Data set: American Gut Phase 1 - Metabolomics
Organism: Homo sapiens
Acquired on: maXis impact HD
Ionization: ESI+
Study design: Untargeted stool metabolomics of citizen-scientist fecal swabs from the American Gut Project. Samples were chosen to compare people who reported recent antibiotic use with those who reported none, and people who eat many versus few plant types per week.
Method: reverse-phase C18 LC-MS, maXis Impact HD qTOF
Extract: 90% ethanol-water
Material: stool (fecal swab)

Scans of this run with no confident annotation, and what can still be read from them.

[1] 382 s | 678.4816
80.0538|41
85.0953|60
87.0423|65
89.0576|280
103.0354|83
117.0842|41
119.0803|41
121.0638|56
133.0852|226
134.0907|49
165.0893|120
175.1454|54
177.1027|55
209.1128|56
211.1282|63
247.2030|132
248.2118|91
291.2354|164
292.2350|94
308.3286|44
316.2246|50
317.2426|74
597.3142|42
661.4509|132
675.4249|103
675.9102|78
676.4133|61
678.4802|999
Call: Ion formula probably C35H68NO11+. This scan alone may not settle the call.

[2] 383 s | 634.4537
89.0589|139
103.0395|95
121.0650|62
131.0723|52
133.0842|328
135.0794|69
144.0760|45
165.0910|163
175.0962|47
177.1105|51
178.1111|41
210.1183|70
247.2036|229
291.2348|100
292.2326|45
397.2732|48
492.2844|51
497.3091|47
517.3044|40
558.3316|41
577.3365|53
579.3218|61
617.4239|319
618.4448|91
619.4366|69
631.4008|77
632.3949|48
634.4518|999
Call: Composition C33H64NO10+; not identified further.

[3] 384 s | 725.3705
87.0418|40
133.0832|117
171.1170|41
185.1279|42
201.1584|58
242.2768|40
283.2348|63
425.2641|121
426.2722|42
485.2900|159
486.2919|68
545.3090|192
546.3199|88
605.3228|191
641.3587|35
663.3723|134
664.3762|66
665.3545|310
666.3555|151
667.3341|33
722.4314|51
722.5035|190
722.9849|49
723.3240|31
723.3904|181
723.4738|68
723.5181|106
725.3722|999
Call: Ion formula probably C35H58NaO14+. This scan alone may not settle the call.

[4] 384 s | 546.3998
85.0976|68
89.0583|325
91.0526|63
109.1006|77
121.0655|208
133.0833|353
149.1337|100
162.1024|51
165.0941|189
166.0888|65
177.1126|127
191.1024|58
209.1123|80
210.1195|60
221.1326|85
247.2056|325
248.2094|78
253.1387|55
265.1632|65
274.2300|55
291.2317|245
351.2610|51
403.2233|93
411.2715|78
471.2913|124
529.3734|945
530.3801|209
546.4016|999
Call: Tentatively CCCCCCCCCc1ccc(OCCOCCOCCOCCOCCOCCOCCO)cc1 or a related isomer (C29H52O8, [M+NH4]+). Confidence 0.51.
Chance of each structure for C29H52O8 [M+NH4]+: CCCCCCC(C)(C)c1ccc(OCCOCCOCCOCCOCCOCCOCCO)cc1, p=21%; CCCCCCCCCc1ccc(OCCOCCOCCOCCOCCOCCOCCO)cc1, p=12%; other, p=67%
Fragment ions: 109.1006 C8H13+; 121.0655 C8H9O+; 221.1326 C17H17+; 247.2056 C17H27O+; 265.1632 C12H25O6+; 291.2317 C19H31O2+; 529.3734 C29H53O8+ (NH3 lost); 546.4016 C29H56NO8+ precursor

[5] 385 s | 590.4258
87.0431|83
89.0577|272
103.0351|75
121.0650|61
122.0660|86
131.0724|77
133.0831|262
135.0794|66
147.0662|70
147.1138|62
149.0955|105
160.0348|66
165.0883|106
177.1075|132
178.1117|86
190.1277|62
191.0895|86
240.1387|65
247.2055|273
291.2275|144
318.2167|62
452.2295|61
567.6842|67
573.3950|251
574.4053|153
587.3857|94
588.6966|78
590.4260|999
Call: Composition C31H60NO9+; not identified further.

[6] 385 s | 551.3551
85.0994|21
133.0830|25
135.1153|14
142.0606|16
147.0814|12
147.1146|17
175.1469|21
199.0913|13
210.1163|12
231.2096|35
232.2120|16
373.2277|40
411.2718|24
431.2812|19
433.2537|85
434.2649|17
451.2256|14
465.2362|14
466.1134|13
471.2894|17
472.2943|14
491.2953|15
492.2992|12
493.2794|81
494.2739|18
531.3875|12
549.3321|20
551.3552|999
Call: Ion formula probably C31H51O8+. This scan alone may not settle the call.

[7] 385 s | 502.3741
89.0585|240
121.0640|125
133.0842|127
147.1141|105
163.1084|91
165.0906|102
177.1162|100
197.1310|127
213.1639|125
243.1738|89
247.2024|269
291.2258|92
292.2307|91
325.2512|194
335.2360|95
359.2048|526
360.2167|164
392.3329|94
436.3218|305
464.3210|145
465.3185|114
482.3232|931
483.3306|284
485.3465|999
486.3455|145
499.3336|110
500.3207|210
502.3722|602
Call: Composition C27H52NO7+; not identified further. This scan alone may not settle the call.

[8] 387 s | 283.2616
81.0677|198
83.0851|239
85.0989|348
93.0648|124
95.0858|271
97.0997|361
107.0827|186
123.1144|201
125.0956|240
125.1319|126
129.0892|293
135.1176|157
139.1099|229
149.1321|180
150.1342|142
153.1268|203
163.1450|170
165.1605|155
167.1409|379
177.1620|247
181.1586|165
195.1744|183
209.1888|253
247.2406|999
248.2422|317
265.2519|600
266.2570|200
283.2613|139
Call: Composition C18H35O2+; not identified further. This scan alone may not settle the call.

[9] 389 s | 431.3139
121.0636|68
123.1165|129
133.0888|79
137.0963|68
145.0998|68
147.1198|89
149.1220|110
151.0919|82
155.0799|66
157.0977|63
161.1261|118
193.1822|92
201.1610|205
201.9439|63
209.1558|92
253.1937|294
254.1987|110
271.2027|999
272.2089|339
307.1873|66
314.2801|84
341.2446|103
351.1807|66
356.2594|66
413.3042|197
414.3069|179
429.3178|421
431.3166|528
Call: Composition C27H43O4+; not identified further. This scan alone may not settle the call. Much of the strong signal is not assigned to this ion.

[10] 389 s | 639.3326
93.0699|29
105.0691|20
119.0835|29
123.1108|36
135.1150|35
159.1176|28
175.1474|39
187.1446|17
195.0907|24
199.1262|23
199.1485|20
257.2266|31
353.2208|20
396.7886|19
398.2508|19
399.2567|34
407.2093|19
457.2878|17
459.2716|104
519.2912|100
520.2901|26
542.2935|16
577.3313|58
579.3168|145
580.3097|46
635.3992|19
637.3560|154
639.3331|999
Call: Ion formula probably C31H52NaO12+. This scan alone may not settle the call. Confidence 0.79.
Fragment ions: 93.0699 C7H9+; 105.0691 C8H9+; 175.1474 C13H19+; 199.1485 C15H19+; 257.2266 C19H29+; 399.2567 C18H39O9+; 459.2716 C25H40NaO6+ (C6H12O6 lost); 577.3313 C30H50NaO9+ (CH2O3 lost); 579.3168 C31H47O10+ (H5NaO2 lost); 639.3331 C31H52NaO12+ precursor

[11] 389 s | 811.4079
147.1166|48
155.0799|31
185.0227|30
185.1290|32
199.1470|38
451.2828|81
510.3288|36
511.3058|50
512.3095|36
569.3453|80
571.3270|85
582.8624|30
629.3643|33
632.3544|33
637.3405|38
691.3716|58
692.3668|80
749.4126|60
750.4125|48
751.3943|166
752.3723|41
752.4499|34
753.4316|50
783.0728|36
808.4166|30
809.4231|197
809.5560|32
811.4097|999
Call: Ion formula probably C41H63O16+. This scan alone may not settle the call.

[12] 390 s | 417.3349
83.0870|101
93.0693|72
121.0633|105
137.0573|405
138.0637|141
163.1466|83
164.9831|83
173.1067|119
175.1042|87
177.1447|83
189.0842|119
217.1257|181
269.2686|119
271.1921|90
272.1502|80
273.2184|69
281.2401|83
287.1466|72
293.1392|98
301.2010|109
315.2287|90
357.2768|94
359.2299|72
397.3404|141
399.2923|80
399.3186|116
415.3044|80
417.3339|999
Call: Ion formula probably C27H45O3+. This scan alone may not settle the call. Much of the strong signal is not assigned to this ion.

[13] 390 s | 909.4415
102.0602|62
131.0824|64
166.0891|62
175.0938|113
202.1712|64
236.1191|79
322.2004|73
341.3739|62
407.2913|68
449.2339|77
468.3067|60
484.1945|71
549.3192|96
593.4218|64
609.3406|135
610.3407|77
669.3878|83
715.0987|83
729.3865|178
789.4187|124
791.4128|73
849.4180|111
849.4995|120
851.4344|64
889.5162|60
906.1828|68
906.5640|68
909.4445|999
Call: Ion formula probably C44H70NaO18+. This scan alone may not settle the call.

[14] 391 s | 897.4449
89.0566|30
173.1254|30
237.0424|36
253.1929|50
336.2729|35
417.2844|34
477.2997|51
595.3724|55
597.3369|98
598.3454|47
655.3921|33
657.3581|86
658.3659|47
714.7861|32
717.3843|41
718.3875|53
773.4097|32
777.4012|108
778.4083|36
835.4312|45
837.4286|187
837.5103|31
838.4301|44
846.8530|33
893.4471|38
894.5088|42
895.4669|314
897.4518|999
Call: Mass differences fit C6H12O6 to 717.3843.

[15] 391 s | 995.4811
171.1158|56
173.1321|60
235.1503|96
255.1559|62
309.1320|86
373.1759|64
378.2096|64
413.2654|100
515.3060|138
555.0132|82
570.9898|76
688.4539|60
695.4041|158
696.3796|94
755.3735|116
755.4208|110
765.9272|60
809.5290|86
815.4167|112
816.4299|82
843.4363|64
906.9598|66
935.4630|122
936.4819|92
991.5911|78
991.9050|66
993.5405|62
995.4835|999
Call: Ion formula probably C48H76NaO20+. This scan alone may not settle the call. Confidence 0.82.
Fragment ions: 171.1158 C13H15+; 173.1321 C13H17+; 255.1559 C12H24NaO4+; 373.1759 C23H26NaO3+; 515.3060 C23H47O12+; 695.4041 C30H63O17+; 815.4167 C42H64NaO14+ (C6H12O6 lost); 995.4835 C48H76NaO20+ precursor

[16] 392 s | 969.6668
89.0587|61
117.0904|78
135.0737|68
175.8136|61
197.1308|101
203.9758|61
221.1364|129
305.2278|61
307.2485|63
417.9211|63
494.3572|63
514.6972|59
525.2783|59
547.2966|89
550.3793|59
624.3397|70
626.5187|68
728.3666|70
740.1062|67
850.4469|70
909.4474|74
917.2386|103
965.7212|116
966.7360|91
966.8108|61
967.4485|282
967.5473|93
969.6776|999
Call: Fragments with one fitting formula: 89.0587 C4H9O2+. Commonly read as 89.0587 (polyethylene glycol unit), though other structures fit.

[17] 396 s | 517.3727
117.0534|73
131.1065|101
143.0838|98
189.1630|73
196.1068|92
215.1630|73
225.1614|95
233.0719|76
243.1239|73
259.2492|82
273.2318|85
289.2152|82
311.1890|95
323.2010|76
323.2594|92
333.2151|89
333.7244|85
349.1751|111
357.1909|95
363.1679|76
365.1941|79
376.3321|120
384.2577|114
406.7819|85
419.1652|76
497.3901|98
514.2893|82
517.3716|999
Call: Ion formula probably C26H54NaO8+. Another ion of the same compound would help confirm this.

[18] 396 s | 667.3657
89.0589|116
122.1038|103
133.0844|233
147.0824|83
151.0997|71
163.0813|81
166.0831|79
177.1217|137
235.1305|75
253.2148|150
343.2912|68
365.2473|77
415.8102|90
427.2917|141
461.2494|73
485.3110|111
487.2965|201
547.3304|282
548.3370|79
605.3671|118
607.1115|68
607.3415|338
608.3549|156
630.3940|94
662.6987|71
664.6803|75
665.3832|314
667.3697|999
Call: Mass differences fit C2H4O2 to 607.3415. Fragments with one fitting formula: 89.0589 C4H9O2+. Commonly read as 89.0589 (polyethylene glycol unit), though other structures fit.

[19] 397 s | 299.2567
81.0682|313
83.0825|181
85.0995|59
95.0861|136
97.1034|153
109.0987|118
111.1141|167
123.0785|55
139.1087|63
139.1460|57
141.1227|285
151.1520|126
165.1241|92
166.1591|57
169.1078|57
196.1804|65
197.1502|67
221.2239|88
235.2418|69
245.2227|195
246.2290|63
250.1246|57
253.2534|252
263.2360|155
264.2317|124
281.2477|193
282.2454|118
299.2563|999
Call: Ion formula probably C18H35O3+.
